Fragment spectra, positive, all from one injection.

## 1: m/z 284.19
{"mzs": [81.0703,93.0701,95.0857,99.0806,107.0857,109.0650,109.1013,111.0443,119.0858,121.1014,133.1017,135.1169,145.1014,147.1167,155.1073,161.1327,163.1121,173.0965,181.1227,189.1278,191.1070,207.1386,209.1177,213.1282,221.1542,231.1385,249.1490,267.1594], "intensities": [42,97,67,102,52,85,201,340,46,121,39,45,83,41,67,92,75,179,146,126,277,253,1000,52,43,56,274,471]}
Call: Low-mass fragments fit 161.1327 C12H17+, 121.1014 C9H13+, 109.1013 C8H13+, 107.0857 C8H11+, 95.0857 C7H11+, 93.0701 C7H9+. RT = 6.7 min

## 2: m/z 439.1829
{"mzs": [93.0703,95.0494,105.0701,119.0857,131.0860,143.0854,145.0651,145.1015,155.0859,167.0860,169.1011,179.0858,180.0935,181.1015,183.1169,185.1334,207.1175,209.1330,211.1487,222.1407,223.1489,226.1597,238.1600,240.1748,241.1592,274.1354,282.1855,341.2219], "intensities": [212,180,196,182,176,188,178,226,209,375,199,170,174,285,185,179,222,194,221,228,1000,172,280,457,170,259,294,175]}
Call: Reads as calcium adduct ion (CaC13H34N3O9Na+). Estimated probability 0.54. RT = 6.7 min

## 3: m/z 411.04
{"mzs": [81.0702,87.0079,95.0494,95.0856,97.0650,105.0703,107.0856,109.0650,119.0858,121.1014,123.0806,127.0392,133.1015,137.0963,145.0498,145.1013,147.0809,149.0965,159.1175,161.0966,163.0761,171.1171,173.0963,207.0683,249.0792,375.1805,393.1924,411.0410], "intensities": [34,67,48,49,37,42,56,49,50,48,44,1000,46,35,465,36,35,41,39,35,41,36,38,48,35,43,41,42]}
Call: Low-mass fragments fit 107.0856 C8H11+, 87.0079 C3H3O3+. RT = 6.7 min

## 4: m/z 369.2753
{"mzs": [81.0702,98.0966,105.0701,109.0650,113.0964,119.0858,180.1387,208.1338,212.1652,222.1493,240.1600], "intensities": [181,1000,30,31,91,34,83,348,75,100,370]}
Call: Low-mass fragments fit 98.0966 C6H12N+, 81.0702 C6H9+. RT = 6.8 min

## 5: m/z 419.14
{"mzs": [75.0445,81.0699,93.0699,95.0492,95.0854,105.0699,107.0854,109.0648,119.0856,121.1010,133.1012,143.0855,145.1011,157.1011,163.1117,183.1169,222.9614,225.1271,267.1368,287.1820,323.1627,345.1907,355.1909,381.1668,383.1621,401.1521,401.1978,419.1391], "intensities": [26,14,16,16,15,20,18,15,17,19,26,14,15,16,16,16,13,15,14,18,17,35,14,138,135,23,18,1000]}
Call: Low-mass fragments fit 157.1011 C12H13+, 145.1011 C11H13+, 143.0855 C11H11+, 133.1012 C10H13+, 121.1010 C9H13+, 119.0856 C9H11+, 107.0854 C8H11+, 105.0699 C8H9+, 95.0854 C7H11+, 93.0699 C7H9+, 81.0699 C6H9+, 75.0445 C3H7O2+. RT = 6.8 min

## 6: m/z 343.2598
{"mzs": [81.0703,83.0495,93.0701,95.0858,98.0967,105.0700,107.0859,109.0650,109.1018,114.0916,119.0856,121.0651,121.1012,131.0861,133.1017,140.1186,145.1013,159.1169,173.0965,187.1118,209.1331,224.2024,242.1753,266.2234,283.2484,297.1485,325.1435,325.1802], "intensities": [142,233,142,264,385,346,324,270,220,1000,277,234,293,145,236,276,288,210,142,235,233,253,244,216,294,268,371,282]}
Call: Low-mass fragments fit 133.1017 C10H13+, 131.0861 C10H11+, 121.1012 C9H13+, 119.0856 C9H11+, 109.1018 C8H13+, 107.0859 C8H11+, 105.0700 C8H9+, 98.0967 C6H12N+, 95.0858 C7H11+, 93.0701 C7H9+, 83.0495 C5H7O+, 81.0703 C6H9+. RT = 6.8 min

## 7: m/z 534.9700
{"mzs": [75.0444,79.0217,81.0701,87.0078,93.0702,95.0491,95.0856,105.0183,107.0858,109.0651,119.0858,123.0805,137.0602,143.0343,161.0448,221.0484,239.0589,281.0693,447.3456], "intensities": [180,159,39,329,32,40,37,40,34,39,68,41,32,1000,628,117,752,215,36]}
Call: Low-mass fragments fit 119.0858 C9H11+, 87.0078 C3H3O3+, 75.0444 C3H7O2+. RT = 6.8 min

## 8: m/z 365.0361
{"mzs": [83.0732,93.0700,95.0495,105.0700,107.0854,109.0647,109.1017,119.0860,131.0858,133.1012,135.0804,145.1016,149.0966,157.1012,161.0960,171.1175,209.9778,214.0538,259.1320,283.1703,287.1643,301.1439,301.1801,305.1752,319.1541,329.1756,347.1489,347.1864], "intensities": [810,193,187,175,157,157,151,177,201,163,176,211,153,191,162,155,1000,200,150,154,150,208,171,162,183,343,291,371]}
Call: Low-mass fragments fit 157.1012 C12H13+, 149.0966 C10H13O+, 145.1016 C11H13+, 133.1012 C10H13+, 131.0858 C10H11+, 119.0860 C9H11+, 109.1017 C8H13+, 107.0854 C8H11+, 105.0700 C8H9+, 95.0495 C6H7O+, 93.0700 C7H9+. RT = 6.8 min

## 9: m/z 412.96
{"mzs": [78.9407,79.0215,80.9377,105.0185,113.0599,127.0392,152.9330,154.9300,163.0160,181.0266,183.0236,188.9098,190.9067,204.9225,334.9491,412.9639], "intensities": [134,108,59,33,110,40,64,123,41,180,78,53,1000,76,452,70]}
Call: Reads as inorganic or metal-containing ion. Estimated probability 0.80. RT = 6.8 min

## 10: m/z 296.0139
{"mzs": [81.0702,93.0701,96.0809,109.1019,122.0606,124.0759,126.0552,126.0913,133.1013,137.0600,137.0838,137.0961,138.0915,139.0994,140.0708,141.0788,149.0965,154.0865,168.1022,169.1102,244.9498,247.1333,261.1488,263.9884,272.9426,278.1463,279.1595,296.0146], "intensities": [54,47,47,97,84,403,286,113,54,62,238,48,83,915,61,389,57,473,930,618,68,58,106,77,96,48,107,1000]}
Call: Low-mass fragments fit 93.0701 C7H9+, 81.0702 C6H9+. RT = 6.8 min

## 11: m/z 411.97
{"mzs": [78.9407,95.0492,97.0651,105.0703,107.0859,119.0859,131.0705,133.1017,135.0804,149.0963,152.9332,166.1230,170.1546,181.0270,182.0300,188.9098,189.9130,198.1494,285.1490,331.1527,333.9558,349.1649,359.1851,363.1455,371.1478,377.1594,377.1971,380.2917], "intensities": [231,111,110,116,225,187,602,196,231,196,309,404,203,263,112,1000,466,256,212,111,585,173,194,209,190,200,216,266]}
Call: Low-mass fragments fit 170.1546 C10H20NO+, 133.1017 C10H13+, 119.0859 C9H11+, 107.0859 C8H11+, 105.0703 C8H9+. RT = 6.9 min

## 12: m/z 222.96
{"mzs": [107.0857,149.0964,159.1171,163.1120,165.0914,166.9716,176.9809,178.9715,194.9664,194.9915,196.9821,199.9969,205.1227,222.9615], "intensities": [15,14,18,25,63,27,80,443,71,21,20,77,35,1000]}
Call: Reads as inorganic or metal-containing ion. A better scan would help confirm this. Estimated probability 0.78. RT = 6.9 min

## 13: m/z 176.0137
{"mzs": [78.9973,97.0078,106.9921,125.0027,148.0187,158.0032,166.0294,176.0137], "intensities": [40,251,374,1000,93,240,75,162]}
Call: No confident match or formula. RT = 6.9 min

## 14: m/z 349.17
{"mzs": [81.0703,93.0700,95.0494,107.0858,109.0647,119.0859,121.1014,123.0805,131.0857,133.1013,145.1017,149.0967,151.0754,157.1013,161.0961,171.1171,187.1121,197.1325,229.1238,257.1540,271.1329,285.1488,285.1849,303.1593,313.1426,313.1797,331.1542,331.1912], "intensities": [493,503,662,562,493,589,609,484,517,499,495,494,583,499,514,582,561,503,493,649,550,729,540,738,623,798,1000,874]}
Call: Reads as calcium adduct ion (CaC15H32NO3Cl+). Estimated probability 0.51. RT = 6.9 min

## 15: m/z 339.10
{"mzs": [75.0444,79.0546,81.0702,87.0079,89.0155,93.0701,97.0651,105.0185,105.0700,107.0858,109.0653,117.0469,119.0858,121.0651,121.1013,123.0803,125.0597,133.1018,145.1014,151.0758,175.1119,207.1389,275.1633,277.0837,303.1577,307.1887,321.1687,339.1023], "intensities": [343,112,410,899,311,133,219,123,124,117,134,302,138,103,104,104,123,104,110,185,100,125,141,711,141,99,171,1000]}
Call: Low-mass fragments fit 145.1014 C11H13+, 133.1018 C10H13+, 121.1013 C9H13+, 119.0858 C9H11+, 109.0653 C7H9O+, 107.0858 C8H11+, 105.0700 C8H9+, 105.0185 C3H5O4+, 93.0701 C7H9+, 87.0079 C3H3O3+, 81.0702 C6H9+, 79.0546 C6H7+, 75.0444 C3H7O2+. RT = 6.9 min

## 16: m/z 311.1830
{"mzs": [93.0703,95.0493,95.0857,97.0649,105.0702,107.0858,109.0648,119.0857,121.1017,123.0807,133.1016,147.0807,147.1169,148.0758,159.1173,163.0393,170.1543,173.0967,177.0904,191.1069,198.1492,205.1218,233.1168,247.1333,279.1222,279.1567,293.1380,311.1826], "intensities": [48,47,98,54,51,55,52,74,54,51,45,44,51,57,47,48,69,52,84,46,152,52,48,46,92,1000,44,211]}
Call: Low-mass fragments fit 147.1169 C11H15+, 121.1017 C9H13+, 119.0857 C9H11+, 107.0858 C8H11+, 105.0702 C8H9+, 95.0857 C7H11+. RT = 6.9 min

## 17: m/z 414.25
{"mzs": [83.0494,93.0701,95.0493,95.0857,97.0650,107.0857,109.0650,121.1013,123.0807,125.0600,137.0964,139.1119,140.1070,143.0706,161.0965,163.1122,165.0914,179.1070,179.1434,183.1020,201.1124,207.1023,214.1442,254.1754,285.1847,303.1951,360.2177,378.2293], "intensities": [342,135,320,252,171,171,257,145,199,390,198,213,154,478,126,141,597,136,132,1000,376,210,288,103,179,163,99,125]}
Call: Low-mass fragments fit 121.1013 C9H13+, 107.0857 C8H11+, 95.0857 C7H11+, 93.0701 C7H9+, 83.0494 C5H7O+. RT = 6.9 min

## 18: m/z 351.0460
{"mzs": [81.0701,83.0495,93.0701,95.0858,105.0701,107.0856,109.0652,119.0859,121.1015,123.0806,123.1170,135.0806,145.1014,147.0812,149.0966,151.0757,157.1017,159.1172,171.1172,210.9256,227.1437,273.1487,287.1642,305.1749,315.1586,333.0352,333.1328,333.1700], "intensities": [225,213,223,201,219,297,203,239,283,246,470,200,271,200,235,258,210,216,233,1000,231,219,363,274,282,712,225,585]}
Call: Low-mass fragments fit 149.0966 C10H13O+, 145.1014 C11H13+, 123.1170 C9H15+, 121.1015 C9H13+, 119.0859 C9H11+, 109.0652 C7H9O+, 107.0856 C8H11+, 105.0701 C8H9+, 95.0858 C7H11+, 93.0701 C7H9+, 83.0495 C5H7O+, 81.0701 C6H9+. RT = 6.9 min

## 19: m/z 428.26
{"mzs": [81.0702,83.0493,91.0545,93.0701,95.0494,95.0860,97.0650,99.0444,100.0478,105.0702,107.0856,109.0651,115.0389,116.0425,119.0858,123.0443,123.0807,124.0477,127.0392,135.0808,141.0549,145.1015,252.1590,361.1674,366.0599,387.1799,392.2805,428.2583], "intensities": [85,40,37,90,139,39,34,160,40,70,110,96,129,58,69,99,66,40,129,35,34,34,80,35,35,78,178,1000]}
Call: Low-mass fragments fit 145.1015 C11H13+, 119.0858 C9H11+, 115.0389 C5H7O3+, 107.0856 C8H11+, 105.0702 C8H9+, 99.0444 C5H7O2+, 95.0860 C7H11+, 93.0701 C7H9+, 91.0545 C7H7+, 81.0702 C6H9+. Often a marker: 91.0545 (benzyl or tropylium); isomers are possible. RT = 7.0 min

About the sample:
Species named by the depositors: Pseudonitzschia
Mass spectrometer: Q-Exactive
Preparation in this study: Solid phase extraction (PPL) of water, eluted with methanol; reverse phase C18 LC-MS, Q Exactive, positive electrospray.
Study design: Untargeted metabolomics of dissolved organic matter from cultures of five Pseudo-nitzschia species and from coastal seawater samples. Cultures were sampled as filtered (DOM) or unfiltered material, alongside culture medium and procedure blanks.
Extract: unfiltered
Setting: coastal seawater site
Material: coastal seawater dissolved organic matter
Dataset: Pseudonitzschia Metabolomes
Tags: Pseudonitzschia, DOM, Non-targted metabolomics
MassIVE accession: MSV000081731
